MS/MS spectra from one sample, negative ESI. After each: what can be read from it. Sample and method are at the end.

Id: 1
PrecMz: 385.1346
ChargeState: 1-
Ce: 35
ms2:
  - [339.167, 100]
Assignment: Ion formula probably C14H25O12-. Another ion of the same compound would help confirm this. Some main peaks are unassigned, so the spectrum may be mixed. It comes off at 25.9 min.

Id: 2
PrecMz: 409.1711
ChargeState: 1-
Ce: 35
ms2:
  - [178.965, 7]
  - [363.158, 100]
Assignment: The ion is C17H29O11-. A better scan would help confirm this. Some main peaks are unassigned, so the spectrum may be mixed. It comes off at 26.3 min.

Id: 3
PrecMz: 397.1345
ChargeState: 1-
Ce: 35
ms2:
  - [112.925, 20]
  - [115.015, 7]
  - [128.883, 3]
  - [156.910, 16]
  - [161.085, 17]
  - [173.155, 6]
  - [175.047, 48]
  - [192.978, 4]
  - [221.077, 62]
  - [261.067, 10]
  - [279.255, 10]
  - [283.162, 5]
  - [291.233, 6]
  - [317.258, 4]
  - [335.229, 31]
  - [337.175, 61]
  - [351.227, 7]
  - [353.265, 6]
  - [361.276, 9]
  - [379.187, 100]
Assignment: The ion is C15H25O12-. A better scan would help confirm this. Some main peaks are unassigned, so the spectrum may be mixed. It comes off at 26.2 min.

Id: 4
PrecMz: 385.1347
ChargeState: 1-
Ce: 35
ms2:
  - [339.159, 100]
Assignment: Ion formula probably C14H25O12-. Another ion of the same compound would help confirm this. Some main peaks are unassigned, so the spectrum may be mixed. It comes off at 25.9 min.

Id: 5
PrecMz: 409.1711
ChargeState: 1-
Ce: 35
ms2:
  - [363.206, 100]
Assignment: Ion formula probably C17H29O11-. A better scan would help confirm this. Some main peaks are unassigned, so the spectrum may be mixed. It comes off at 26.8 min.

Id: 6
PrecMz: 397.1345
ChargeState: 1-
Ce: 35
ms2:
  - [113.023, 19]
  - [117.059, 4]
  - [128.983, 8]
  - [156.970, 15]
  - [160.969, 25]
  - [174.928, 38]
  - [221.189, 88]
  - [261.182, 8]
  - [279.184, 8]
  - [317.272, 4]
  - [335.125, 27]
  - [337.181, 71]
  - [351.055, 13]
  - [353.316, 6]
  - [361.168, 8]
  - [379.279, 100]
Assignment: The ion is C15H25O12-. A better scan would help confirm this. Some main peaks are unassigned, so the spectrum may be mixed. It comes off at 25.3 min.

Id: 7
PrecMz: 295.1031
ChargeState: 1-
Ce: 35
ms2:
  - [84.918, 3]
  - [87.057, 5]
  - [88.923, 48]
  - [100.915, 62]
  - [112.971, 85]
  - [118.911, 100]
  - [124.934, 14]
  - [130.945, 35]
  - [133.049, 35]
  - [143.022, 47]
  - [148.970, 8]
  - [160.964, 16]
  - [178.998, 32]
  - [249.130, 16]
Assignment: The ion is C11H19O9-. A better scan would help confirm this. Some main peaks are unassigned, so the spectrum may be mixed. It comes off at 26.1 min.

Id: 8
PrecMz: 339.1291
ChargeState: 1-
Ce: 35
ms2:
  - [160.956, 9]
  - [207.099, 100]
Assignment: Ion formula probably C13H23O10-. A better scan would help confirm this. Some main peaks are unassigned, so the spectrum may be mixed. It comes off at 26.0 min.

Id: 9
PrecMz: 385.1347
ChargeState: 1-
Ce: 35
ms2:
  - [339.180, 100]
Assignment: Ion formula probably C14H25O12-. Another ion of the same compound would help confirm this. Some main peaks are unassigned, so the spectrum may be mixed. It comes off at 25.9 min.

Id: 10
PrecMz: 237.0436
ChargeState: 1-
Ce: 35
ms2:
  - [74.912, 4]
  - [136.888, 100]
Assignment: Likely inorganic or metal-containing ion. (p = 0.65). It comes off at 26.5 min.

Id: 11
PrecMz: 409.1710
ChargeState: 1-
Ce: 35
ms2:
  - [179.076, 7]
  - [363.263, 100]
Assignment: The ion is C17H29O11-. A better scan would help confirm this. Some main peaks are unassigned, so the spectrum may be mixed. It comes off at 26.3 min.

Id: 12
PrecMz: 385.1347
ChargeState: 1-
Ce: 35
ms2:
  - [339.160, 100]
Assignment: The ion is C14H25O12-. Another ion of the same compound would help confirm this. Some main peaks are unassigned, so the spectrum may be mixed. It comes off at 25.4 min.

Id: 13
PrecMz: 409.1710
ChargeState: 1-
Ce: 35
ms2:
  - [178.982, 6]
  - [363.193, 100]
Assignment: The ion is C17H29O11-. A better scan would help confirm this. Some main peaks are unassigned, so the spectrum may be mixed. It comes off at 26.2 min.

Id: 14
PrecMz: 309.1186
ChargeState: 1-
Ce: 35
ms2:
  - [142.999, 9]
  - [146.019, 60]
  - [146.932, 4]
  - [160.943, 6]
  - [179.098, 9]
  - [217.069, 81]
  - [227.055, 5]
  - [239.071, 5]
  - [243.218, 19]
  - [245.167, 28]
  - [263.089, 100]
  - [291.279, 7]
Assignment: Ion formula probably C12H21O9-. A better scan would help confirm this. Some main peaks are unassigned, so the spectrum may be mixed. It comes off at 25.6 min.

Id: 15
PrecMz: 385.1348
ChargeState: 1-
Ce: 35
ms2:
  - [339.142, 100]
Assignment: The ion is C14H25O12-. Another ion of the same compound would help confirm this. Some main peaks are unassigned, so the spectrum may be mixed. It comes off at 25.4 min.

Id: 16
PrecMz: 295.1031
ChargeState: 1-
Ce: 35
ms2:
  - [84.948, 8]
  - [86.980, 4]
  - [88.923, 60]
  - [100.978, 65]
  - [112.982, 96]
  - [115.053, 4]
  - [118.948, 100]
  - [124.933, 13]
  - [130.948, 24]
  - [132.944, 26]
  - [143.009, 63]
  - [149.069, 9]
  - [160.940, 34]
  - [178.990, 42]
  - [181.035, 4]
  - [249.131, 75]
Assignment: The ion is C11H19O9-. A better scan would help confirm this. Some main peaks are unassigned, so the spectrum may be mixed. It comes off at 25.2 min.

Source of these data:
Listed for the study as a whole: Petroselinum crispum, blank sample
Instrument: LTQ-FT (Thermo Fisher Scientific)
This injection: treatment: cultivation shelf grown; tissue: shoot; organism: Petroselinum crispum; cultivar: Paramount
Dataset: LC-MS analysis of parsley
